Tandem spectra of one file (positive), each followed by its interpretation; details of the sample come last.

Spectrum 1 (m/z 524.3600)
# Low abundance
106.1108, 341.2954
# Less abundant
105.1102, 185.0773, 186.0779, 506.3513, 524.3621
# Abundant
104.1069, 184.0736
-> Best ion formula, uncertain: C26H53NO7P+. What was isolated is the M+2 isotope of that ion. Confidence 0.81. RT 7.8 min.

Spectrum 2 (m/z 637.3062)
# Low abundance
337.0240 [C11H15O8P2+], 469.1180 [C21H27O8P2+]
# Less abundant
393.0868 [C15H23O8P2+], 525.1810 [C25H35O8P2+], 637.3062 [C33H51O8P2+ precursor]
# Abundant
581.2432 [C29H43O8P2+ (loss of C4H8)]
-> Best ion formula, uncertain: C33H51O8P2+. This ion alone may not settle the call. Confidence 0.74. RT 8.1 min.

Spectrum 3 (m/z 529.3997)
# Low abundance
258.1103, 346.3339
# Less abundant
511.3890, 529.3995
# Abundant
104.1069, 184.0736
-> Candidate ion formulas, none certain: C32H53N2O4+ (90% of fragment height); C25H58N2O7P+ (100% of fragment height). The first would be C32H52N2O4 as [M+H]+. Assuming C32H53N2O4+: assigned ions: 511.3890 C32H51N2O3+, 104.1069 C5H14NO+. Precursor loses H2O to 511.3890. RT 7.9 min.

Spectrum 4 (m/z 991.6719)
# Low abundance
497.1745, 510.3725
# Less abundant
478.3611
# Abundant
496.3477, 599.4468 [C29H63N2O10+]
-> Composition C48H101N2O14P2+; not identified further. A better scan would help confirm this. Confidence 0.96. RT 7.6 min.

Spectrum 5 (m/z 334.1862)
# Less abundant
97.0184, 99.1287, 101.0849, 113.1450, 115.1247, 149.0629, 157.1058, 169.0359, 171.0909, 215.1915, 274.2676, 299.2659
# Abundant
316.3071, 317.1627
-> Composition C15H28NO7+; not identified further. A better scan would help confirm this. RT 7.1 min.

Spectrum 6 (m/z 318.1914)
# Low abundance
95.0856 [C7H11+], 109.0649 [C7H9O+], 111.0441 [C6H7O2+], 111.0802 [C7H11O+], 141.0905 [C8H13O2+], 169.0854 [C9H13O3+]
# Less abundant
101.0595 [C5H9O2+], 113.0595 [C6H9O2+], 115.0754 [C6H11O2+], 123.0806 [C8H11O+], 318.1899 [C15H28NO6+ precursor]
# Abundant
97.0646 [C6H9O+], 99.0440 [C5H7O2+], 157.0861 [C8H13O3+]
-> Likely formula C15H24O6 ([M+NH4]+, ion C15H28NO6+). Confidence 0.87. RT 8.2 min.
Possible structures for C15H24O6 [M+NH4]+ (probability): CC=COC1C(C2COC(C)(C)O2)OC2OC(C)(C)OC21 (11%); something else (89%)

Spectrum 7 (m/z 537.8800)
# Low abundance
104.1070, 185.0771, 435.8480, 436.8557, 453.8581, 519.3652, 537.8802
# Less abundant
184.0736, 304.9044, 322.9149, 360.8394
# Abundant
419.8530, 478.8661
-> Reads as inorganic or metal-containing ion. Confidence 0.80. RT 8.5 min.

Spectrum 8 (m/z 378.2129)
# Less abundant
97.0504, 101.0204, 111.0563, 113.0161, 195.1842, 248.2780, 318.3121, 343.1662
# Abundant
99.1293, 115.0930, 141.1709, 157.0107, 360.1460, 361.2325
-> Best ion formula, uncertain: C17H32NO8+. A better scan would help confirm this. Much of the strong signal is not assigned to this ion. RT 8.1 min.

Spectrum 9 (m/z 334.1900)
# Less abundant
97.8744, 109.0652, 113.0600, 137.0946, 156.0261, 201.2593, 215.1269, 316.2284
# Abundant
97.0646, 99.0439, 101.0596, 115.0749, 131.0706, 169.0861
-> Low-mass fragments fit 131.0706 C6H11O3+, 113.0600 C6H9O2+, 109.0652 C7H9O+, 101.0596 C5H9O2+, 99.0439 C5H7O2+, 97.0646 C6H9O+. RT 7.4 min.

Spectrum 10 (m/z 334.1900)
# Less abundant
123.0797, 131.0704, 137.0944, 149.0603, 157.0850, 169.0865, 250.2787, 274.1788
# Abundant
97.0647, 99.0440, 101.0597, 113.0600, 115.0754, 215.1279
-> Low-mass fragments fit 169.0865 C9H13O3+, 131.0704 C6H11O3+, 115.0754 C6H11O2+, 113.0600 C6H9O2+, 101.0597 C5H9O2+, 99.0440 C5H7O2+, 97.0647 C6H9O+. RT 8.1 min.

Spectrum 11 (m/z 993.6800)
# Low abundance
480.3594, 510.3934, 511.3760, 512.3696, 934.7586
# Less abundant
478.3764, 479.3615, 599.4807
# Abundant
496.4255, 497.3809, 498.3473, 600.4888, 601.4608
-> Best ion formula, uncertain: C48H101N2O14P2+. What was isolated is the M+2 isotope of that ion. Confidence 0.81. RT 7.6 min.

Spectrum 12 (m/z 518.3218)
# Low abundance
104.1070, 335.2561
# Less abundant
518.3225 [C24H50NNaO7P+ precursor]
# Abundant
146.9820 [C2H5NaO4P+], 313.2744 [C19H37O3+], 459.2491 [C21H41NaO7P+ (loss of C3H9N)]
-> A weak lead: LPC 16:0, C24H50NO7P, [M+Na]+. Confidence 0.64. RT 7.3 min.

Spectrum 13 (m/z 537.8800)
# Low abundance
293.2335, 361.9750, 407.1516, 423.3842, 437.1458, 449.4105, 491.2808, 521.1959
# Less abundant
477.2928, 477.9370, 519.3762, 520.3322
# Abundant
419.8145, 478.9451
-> Reads as inorganic or metal-containing ion. A better scan would help confirm this. Confidence 0.78. RT 8.4 min.

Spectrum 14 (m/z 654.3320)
# Low abundance
134.1516, 166.0022, 206.2350, 270.0931, 393.0858 [C15H23O8P2+], 469.1068, 472.5649, 598.2735
# Less abundant
184.0738 [C5H15NO4P+], 369.1833 [C19H30O5P+], 525.1754, 637.3046 [C33H51O8P2+ (loss of NH3)], 654.3414
# Abundant
581.2435 [C29H43O8P2+ (loss of C4H11N)]
-> Best ion formula, uncertain: C33H54NO8P2+. Confidence 0.58. RT 8.0 min.

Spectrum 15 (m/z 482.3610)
# Low abundance
125.0001
# Less abundant
184.0737 [C5H15NO4P+]
# Abundant
104.1070 [C5H14NO+], 482.3610 [C24H53NO6P+ precursor]
-> Likely the lipid LPC O-16:0 (C24H52NO6P, [M+H]+). Confidence 0.84. RT 8.3 min.

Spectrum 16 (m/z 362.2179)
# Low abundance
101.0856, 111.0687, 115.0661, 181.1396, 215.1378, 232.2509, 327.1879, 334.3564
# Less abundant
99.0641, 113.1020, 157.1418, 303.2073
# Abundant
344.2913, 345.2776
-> Best ion formula, uncertain: C17H32NO7+. A better scan would help confirm this. RT 8.5 min.

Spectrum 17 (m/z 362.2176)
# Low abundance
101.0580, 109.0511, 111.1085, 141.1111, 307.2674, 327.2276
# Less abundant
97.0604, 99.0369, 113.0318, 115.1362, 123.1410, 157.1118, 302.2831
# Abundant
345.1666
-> Composition C17H32NO7+; not identified further. A better scan would help confirm this. RT 7.3 min.

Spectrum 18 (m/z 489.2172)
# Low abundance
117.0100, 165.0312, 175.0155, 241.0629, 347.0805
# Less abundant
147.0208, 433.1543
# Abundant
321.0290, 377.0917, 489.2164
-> Candidate ion formulas, none certain: C23H39O7P2+ (97% of fragment height). Precursor loses C4H8 to 433.1543. RT 7.5 min.

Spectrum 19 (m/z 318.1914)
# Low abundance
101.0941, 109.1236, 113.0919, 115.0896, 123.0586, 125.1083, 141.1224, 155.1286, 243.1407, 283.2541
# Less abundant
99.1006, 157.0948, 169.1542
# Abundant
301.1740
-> Composition C15H28NO6+; not identified further. A better scan would help confirm this. Much of the strong signal is not assigned to this ion. RT 8.4 min.

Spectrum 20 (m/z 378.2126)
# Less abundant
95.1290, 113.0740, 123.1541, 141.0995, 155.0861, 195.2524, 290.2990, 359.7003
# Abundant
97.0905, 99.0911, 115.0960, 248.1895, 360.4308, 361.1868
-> Precursor loses NH3 to 361.1868. Low-mass fragments fit 155.0861 C12H11+, 99.0911 C5H11N2+. RT 7.9 min.

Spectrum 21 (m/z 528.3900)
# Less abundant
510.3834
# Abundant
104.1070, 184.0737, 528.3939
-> Low-mass fragments fit 104.1070 C5H14NO+. RT 7.8 min.

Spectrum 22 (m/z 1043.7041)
# Low abundance
258.1107, 339.2900, 523.3583
# Less abundant
504.3459
# Abundant
104.1071 [C5H14NO+], 184.0738 [C5H15NO4P+], 522.3566
-> Composition C52H105N2O14P2+; not identified further. Confidence 0.99. RT 7.8 min.

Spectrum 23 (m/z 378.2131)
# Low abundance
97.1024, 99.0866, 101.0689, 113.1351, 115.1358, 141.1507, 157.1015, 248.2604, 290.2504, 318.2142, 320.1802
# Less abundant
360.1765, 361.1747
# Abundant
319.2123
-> Candidate ion formulas, none certain: C17H32NO8+ (45% of fragment height). Low-mass fragments fit 157.1015 C12H13+. RT 8.4 min.

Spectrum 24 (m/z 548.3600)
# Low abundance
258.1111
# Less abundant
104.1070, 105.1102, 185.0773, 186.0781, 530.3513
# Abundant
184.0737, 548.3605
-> Precursor loses H2O to 530.3513. Low-mass fragments fit 104.1070 C5H14NO+. RT 7.4 min.

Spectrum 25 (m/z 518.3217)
# Low abundance
104.1071 [C5H14NO+], 335.2563
# Less abundant
518.3232 [C24H50NNaO7P+ precursor]
# Abundant
146.9822 [C2H5NaO4P+], 313.2747 [C19H37O3+], 459.2495 [C21H41NaO7P+ (loss of C3H9N)]
-> A weak lead: LPC 16:0, C24H50NO7P, [M+Na]+. Confidence 0.64. RT 7.4 min.

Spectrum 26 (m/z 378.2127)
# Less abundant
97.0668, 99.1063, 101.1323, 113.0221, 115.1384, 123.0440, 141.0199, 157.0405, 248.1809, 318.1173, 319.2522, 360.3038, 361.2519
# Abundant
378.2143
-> Best ion formula, uncertain: C17H32NO8+. A better scan would help confirm this. RT 8.2 min.

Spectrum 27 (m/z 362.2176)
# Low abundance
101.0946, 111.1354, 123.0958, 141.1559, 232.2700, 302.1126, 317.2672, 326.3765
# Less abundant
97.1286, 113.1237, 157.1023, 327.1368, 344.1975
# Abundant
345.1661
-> Composition C17H32NO7+; not identified further. A better scan would help confirm this. RT 8.1 min.

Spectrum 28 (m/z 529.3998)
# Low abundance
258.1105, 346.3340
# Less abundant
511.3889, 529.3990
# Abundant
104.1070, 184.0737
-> Candidate ion formulas, none certain: C32H53N2O4+ (90% of fragment height); C25H58N2O7P+ (100% of fragment height). The first would be C32H52N2O4 as [M+H]+. Assuming C32H53N2O4+: fragment formulas: 511.3889 C32H51N2O3+, 104.1070 C5H14NO+. Precursor loses H2O to 511.3889. RT 8.1 min.

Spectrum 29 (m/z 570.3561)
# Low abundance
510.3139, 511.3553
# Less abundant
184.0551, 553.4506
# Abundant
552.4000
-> Composition C30H53NO7P+; not identified further. A better scan would help confirm this. Much of the strong signal is not assigned to this ion. RT 7.4 min.

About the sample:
Species: Homo sapiens
MS platform: LTQ Velos ETD
Clinical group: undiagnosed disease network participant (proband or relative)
Method: LC-MS/MS lipidomics, positive mode
Material: blood plasma
Study: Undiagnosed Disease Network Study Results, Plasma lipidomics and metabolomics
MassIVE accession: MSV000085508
